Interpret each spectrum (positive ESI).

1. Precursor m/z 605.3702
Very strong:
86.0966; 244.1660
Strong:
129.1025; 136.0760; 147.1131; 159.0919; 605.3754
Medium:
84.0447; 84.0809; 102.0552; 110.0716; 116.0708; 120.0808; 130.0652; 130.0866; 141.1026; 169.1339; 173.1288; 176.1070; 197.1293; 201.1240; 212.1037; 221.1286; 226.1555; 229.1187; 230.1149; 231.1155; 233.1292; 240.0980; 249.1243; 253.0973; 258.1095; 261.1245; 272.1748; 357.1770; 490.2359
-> Low-mass fragments fit 173.1288 C8H17N2O2+, 169.1339 C9H17N2O+, 159.0919 C10H11N2+, 147.1131 C6H15N2O2+, 141.1026 C7H13N2O+, 136.0760 C8H10NO+, 130.0866 C6H12NO2+, 130.0652 C9H8N+, 129.1025 C6H13N2O+, 120.0808 C8H10N+, 116.0708 C5H10NO2+, 110.0716 C5H8N3+, 102.0552 C4H8NO2+, 86.0966 C5H12N+, 84.0809 C5H10N+, 84.0447 C4H6NO+. Retention time: 2.1 min.

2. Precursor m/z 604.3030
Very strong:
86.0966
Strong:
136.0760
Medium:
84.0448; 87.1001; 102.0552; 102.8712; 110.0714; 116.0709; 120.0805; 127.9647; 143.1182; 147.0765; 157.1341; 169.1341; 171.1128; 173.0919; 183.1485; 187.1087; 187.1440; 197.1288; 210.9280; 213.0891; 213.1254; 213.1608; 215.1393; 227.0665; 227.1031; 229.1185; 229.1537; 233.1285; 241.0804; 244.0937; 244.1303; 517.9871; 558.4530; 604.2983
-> Low-mass fragments fit 173.0919 C7H13N2O3+, 171.1128 C8H15N2O2+, 169.1341 C9H17N2O+, 157.1341 C8H17N2O+, 147.0765 C5H11N2O3+, 143.1182 C7H15N2O+, 136.0760 C8H10NO+, 120.0805 C8H10N+, 116.0709 C5H10NO2+, 110.0714 C5H8N3+, 102.0552 C4H8NO2+, 86.0966 C5H12N+, 84.0448 C4H6NO+. Tentative formulas, best first: C34H42N3O7+ (88% of fragment height). Retention time: 2.1 min.

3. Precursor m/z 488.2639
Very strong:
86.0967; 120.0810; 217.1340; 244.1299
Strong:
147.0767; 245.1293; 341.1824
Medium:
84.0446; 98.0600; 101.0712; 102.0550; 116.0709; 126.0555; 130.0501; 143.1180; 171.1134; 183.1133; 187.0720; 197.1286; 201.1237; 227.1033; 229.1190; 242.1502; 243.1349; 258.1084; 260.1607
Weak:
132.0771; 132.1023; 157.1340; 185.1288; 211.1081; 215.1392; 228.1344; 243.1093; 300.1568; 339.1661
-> Low-mass fragments fit 171.1134 C8H15N2O2+, 147.0767 C5H11N2O3+, 143.1180 C7H15N2O+, 130.0501 C5H8NO3+, 126.0555 C6H8NO2+, 120.0810 C8H10N+, 116.0709 C5H10NO2+, 102.0550 C4H8NO2+, 101.0712 C4H9N2O+, 98.0600 C5H8NO+, 86.0967 C5H12N+, 84.0446 C4H6NO+. Retention time: 2.1 min.

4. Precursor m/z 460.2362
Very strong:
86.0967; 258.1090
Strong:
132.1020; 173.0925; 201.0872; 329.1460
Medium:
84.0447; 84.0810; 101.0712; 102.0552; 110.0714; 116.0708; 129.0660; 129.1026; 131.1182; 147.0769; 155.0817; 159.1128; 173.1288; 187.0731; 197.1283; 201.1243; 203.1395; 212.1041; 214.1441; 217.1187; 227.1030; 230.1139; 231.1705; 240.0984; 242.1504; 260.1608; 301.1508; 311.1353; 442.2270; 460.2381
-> Low-mass fragments fit 173.1288 C8H17N2O2+, 173.0925 C7H13N2O3+, 159.1128 C7H15N2O2+, 155.0817 C7H11N2O2+, 147.0769 C5H11N2O3+, 132.1020 C6H14NO2+, 131.1182 C6H15N2O+, 129.1026 C6H13N2O+, 129.0660 C5H9N2O2+, 116.0708 C5H10NO2+, 110.0714 C5H8N3+, 102.0552 C4H8NO2+, 101.0712 C4H9N2O+, 86.0967 C5H12N+, 84.0810 C5H10N+, 84.0447 C4H6NO+. Retention time: 2.0 min.

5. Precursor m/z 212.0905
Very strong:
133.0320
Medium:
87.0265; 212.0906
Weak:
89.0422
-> The ion is C8H15NNaO4+. Another ion of the same compound would help confirm this. Some main peaks are unassigned, so the spectrum may be mixed. Retention time: 0.9 min.

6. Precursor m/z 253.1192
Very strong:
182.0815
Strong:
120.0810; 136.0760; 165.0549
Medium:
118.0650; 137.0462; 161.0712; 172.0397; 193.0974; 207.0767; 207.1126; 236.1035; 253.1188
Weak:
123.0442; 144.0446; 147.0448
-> Tentatively H-Phe-Ser-OH, NC(Cc1ccccc1)C(=O)NC(CO)C(=O)O or a related isomer (C12H16N2O4, [M+H]+). Class: Carboxylic acids and derivatives. Retention time: 0.8 min.
Candidates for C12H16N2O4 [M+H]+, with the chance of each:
H-Phe-Ser-OH, NC(Cc1ccccc1)C(=O)NC(CO)C(=O)O, p=40%
CC(N)C(=O)NC(Cc1ccc(O)cc1)C(=O)O, p=7%
none of these, p=53%
Peak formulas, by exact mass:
118.0650: C8H8N+
120.0810: C8H10N+
123.0442: C7H7O2+
136.0760: C8H10NO+
147.0448: C9H7O2+
161.0712: C9H9N2O+ (C3H8O3 lost)
165.0549: C9H9O3+ (C3H8N2O lost)
172.0397: C10H6NO2+ (C2H11NO2 lost)
182.0815: C9H12NO3+ (C3H5NO lost)
193.0974: C10H13N2O2+ (C2H4O2 lost)
207.0767: C10H11N2O3+ (C2H6O lost)
207.1126: C11H15N2O2+ (CH2O2 lost)
253.1188: C12H17N2O4+ precursor

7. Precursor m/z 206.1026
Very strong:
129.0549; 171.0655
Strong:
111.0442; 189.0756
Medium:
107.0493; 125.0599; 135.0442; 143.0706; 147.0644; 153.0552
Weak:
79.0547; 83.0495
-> Ion C8H16NO5+, likely [M+NH4]+ of C8H12O5; structure open. Retention time: 2.0 min.
Candidates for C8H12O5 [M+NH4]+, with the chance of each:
2-[(2S,5R)-5-(carboxymethyl)oxolan-2-yl]acetic acid, O=C(O)CC1CCC(CC(=O)O)O1, p=21%
Isosorbide-2-acetate, CC(=O)OC1COC2C(O)COC12, p=4%
none of these, p=75%
Peak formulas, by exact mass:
107.0493: C7H7O+ (CH9NO4 lost)
111.0442: C6H7O2+ (C2H9NO3 lost)
125.0599: C7H9O2+ (CH7NO3 lost)
129.0549: C6H9O3+ (C2H7NO2 lost)
135.0442: C8H7O2+ (H9NO3 lost)
143.0706: C7H11O3+ (CH5NO2 lost)
153.0552: C8H9O3+ (2 H2O + NH3 lost)
171.0655: C8H11O4+ (H2O + NH3 lost)
189.0756: C8H13O5+ (NH3 lost)

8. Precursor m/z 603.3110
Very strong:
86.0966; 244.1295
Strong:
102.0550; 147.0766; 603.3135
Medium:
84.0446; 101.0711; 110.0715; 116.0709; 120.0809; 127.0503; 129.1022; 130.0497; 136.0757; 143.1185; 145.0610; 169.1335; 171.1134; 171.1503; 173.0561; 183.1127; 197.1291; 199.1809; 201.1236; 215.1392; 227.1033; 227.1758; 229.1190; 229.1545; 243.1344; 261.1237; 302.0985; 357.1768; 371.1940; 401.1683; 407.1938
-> Low-mass fragments fit 173.0561 C6H9N2O4+, 171.1134 C8H15N2O2+, 169.1335 C9H17N2O+, 147.0766 C5H11N2O3+, 145.0610 C5H9N2O3+, 143.1185 C7H15N2O+, 136.0757 C8H10NO+, 130.0497 C5H8NO3+, 129.1022 C6H13N2O+, 127.0503 C5H7N2O2+, 120.0809 C8H10N+, 116.0709 C5H10NO2+, 110.0715 C5H8N3+, 102.0550 C4H8NO2+, 101.0711 C4H9N2O+, 86.0966 C5H12N+, 84.0446 C4H6NO+. Tentative formulas, best first: C24H43N8O10+ (100% of fragment height). Retention time: 2.1 min.

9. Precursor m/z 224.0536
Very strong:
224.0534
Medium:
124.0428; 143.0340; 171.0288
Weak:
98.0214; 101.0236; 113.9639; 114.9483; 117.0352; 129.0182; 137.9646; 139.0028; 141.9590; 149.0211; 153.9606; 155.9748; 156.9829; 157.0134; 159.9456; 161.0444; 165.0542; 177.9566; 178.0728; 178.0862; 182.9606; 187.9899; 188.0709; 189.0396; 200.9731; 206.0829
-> Ion C8H11NNaO5+, likely [M+Na]+ of C8H11NO5; structure open. Class: Carboxylic acids and derivatives. Another ion of the same compound would help confirm this. Retention time: 0.8 min.
Peak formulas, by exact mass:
98.0214: C2H5NNaO2+
101.0236: C4H5O3+
129.0182: C5H5O4+ (C3H6NNaO lost)
143.0340: C6H7O4+ (C2H4NNaO lost)
149.0211: C6H6NaO3+ (C2H5NO2 lost)
157.0134: C6H5O5+ (C2H6NNa lost)
161.0444: C6H9O5+ (C2H2NNa lost)
171.0288: C7H7O5+ (CH4NNa lost)
224.0534: C8H11NNaO5+ precursor

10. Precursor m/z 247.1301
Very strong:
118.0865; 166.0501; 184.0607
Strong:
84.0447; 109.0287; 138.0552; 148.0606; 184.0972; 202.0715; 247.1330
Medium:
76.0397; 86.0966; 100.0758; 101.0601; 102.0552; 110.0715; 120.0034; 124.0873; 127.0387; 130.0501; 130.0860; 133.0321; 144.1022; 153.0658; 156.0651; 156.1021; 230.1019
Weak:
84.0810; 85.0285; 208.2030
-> Ion formula probably C10H19N2O5+. Class: Carboxylic acids and derivatives. Retention time: 0.8 min.
Candidates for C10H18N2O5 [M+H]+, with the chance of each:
gamma-glutamylvaline, CC(C)C(NC(=O)CCC(N)C(=O)O)C(=O)O, p=38%
2-amino-5-[[(1S)-1-carboxybutyl]amino]-5-oxopentanoic acid, CCCC(NC(=O)CCC(N)C(=O)O)C(=O)O, p=6%
none of these, p=56%
Peak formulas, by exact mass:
76.0397: C2H6NO2+
84.0447: C4H6NO+
84.0810: C5H10N+
85.0285: C4H5O2+
86.0966: C5H12N+
100.0758: C5H10NO+
101.0601: C5H9O2+
102.0552: C4H8NO2+
109.0287: C6H5O2+
118.0865: C5H12NO2+
127.0387: C6H7O3+
130.0501: C5H8NO3+
130.0860: C6H12NO2+
138.0552: C7H8NO2+
144.1022: C7H14NO2+
148.0606: C5H10NO4+ (C5H9NO lost)
153.0658: C7H9N2O2+ (C3H10O3 lost)
156.0651: C7H10NO3+ (C3H9NO2 lost)
156.1021: C8H14NO2+ (C2H5NO3 lost)
166.0501: C8H8NO3+ (C2H11NO2 lost)
184.0607: C8H10NO4+ (C2H9NO lost)
184.0972: C9H14NO3+ (CH5NO2 lost)
202.0715: C8H12NO5+ (C2H7N lost)
230.1019: C10H16NO5+ (NH3 lost)

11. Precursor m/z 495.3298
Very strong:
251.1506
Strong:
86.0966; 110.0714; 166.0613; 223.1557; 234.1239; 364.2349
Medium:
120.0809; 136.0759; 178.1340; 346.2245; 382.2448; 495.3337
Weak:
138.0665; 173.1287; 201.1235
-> Ion C24H43N6O5+, likely [M+H]+ of C24H42N6O5; structure open. Retention time: 2.2 min.
Peak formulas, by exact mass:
86.0966: C5H12N+
110.0714: C5H8N3+
120.0809: C8H10N+
136.0759: C8H10NO+
138.0665: C6H8N3O+
166.0613: C7H8N3O2+
178.1340: C10H16N3+
223.1557: C11H19N4O+
234.1239: C12H16N3O2+
251.1506: C12H19N4O2+
346.2245: C18H28N5O2+
364.2349: C18H30N5O3+
382.2448: C18H32N5O4+
495.3337: C24H43N6O5+ precursor

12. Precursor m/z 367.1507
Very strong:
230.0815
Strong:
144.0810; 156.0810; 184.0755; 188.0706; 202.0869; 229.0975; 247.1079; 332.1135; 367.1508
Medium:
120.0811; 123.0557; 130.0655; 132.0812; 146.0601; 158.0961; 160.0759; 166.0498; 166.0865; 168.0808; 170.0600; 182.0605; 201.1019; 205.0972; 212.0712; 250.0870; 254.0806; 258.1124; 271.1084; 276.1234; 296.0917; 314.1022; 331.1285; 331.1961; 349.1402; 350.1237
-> Likely 1-beta-D-Glucopyranosyl-L-tryptophan, NC(Cc1cn(C2OC(CO)C(O)C(O)C2O)c2ccccc12)C(=O)O or a close isomer (C17H22N2O7, [M+H]+). Retention time: 0.9 min.
Candidates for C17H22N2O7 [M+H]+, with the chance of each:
Tryptophan 2-C-mannoside, NC(Cc1c(C2OC(CO)C(O)C(O)C2O)[nH]c2ccccc12)C(=O)O, p=30%
O=C(O)C1Cc2c([nH]c3ccccc23)C(C(O)C(O)C(O)C(O)CO)N1, p=12%
1-beta-D-Glucopyranosyl-L-tryptophan, NC(Cc1cn(C2OC(CO)C(O)C(O)C2O)c2ccccc12)C(=O)O, p=10%
none of these, p=48%
Peak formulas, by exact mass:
120.0811: C8H10N+
123.0557: C6H7N2O+
130.0655: C9H8N+
132.0812: C9H10N+
144.0810: C10H10N+
146.0601: C9H8NO+
156.0810: C11H10N+
158.0961: C11H12N+
160.0759: C10H10NO+
166.0498: C8H8NO3+
166.0865: C9H12NO2+
168.0808: C12H10N+
170.0600: C11H8NO+
182.0605: C12H8NO+
184.0755: C12H10NO+
188.0706: C11H10NO2+
201.1019: C12H13N2O+
202.0869: C12H12NO2+
205.0972: C11H13N2O2+
229.0975: C13H13N2O2+
230.0815: C13H12NO3+
247.1079: C13H15N2O3+
250.0870: C16H12NO2+
254.0806: C15H12NO3+
258.1124: C15H16NO3+
271.1084: C15H15N2O3+ (C2H8O4 lost)
276.1234: C15H18NO4+ (C2H5NO3 lost)
296.0917: C17H14NO4+ (H9NO3 lost)
314.1022: C17H16NO5+ (2 H2O + NH3 lost)
331.1285: C17H19N2O5+ (2 H2O lost)
332.1135: C17H18NO6+ (H2O + NH3 lost)
349.1402: C17H21N2O6+ (H2O lost)
350.1237: C17H20NO7+ (NH3 lost)
367.1508: C17H23N2O7+ precursor

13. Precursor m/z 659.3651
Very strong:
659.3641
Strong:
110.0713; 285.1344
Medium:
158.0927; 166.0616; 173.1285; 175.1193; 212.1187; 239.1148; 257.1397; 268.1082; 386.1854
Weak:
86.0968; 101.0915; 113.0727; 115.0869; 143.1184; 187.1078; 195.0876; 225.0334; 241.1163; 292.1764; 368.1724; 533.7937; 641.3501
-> Low-mass fragments fit 173.1285 C8H17N2O2+, 158.0927 C6H12N3O2+, 143.1184 C7H15N2O+, 115.0869 C5H11N2O+, 110.0713 C5H8N3+, 86.0968 C5H12N+. Retention time: 2.0 min.

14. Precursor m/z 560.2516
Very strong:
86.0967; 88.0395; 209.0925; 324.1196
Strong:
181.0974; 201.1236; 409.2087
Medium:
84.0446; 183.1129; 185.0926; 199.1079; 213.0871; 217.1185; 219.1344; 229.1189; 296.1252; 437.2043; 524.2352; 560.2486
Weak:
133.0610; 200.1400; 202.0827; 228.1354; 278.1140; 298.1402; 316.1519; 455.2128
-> Low-mass fragments fit 88.0395 C3H6NO2+, 86.0967 C5H12N+, 84.0446 C4H6NO+. Retention time: 2.0 min.

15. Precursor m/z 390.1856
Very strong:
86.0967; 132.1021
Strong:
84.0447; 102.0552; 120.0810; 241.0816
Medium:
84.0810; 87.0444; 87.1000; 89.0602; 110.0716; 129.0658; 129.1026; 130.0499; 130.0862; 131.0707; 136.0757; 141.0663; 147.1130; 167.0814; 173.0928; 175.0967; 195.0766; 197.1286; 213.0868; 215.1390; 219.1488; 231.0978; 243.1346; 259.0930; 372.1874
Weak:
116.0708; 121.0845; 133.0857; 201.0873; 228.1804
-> Tentatively Glu-Glu-Ile, CCC(C)C(NC(=O)C(CCC(=O)O)NC(=O)C(N)CCC(=O)O)C(=O)O or a related isomer (C16H27N3O8, [M+H]+). Retention time: 2.0 min.
Candidates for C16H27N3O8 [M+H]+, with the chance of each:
Glu-Glu-Ile, CCC(C)C(NC(=O)C(CCC(=O)O)NC(=O)C(N)CCC(=O)O)C(=O)O, p=11%
Glu-Glu-Leu, CC(C)CC(NC(=O)C(CCC(=O)O)NC(=O)C(N)CCC(=O)O)C(=O)O, p=8%
none of these, p=81%
Peak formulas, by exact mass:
84.0447: C4H6NO+
84.0810: C5H10N+
86.0967: C5H12N+
87.0444: C4H7O2+
89.0602: C4H9O2+
102.0552: C4H8NO2+
110.0716: C5H8N3+
116.0708: C5H10NO2+
120.0810: C8H10N+
129.0658: C5H9N2O2+
129.1026: C6H13N2O+
130.0499: C5H8NO3+
130.0862: C6H12NO2+
131.0707: C6H11O3+
132.1021: C6H14NO2+
136.0757: C8H10NO+
141.0663: C6H9N2O2+
147.1130: C6H15N2O2+
167.0814: C8H11N2O2+
173.0928: C7H13N2O3+
175.0967: C8H15O4+
195.0766: C9H11N2O3+
197.1286: C10H17N2O2+
213.0868: C9H13N2O4+
215.1390: C10H19N2O3+
219.1488: C13H19N2O+
231.0978: C9H15N2O5+
241.0816: C10H13N2O5+
243.1346: C11H19N2O4+
259.0930: C10H15N2O6+

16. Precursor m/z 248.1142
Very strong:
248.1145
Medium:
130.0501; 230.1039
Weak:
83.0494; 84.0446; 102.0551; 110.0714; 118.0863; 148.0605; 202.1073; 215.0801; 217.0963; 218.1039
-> Ion C10H18NO6+, likely [M+H]+ of C10H17NO6; structure open. Class: Carboxylic acids and derivatives. Retention time: 2.0 min.
Peak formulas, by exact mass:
84.0446: C4H6NO+
102.0551: C4H8NO2+
118.0863: C5H12NO2+
130.0501: C5H8NO3+
148.0605: C5H10NO4+
202.1073: C9H16NO4+ (CH2O2 lost)
215.0801: C9H13NO5+•
248.1145: C10H18NO6+ precursor

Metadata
Species: Mus musculus
MS platform: Q Exactive
Study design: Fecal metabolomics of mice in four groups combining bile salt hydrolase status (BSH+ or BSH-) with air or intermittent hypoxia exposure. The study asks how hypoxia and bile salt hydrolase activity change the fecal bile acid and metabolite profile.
Material: feces
Study: IHCair BSH mouse fecal QE
Repository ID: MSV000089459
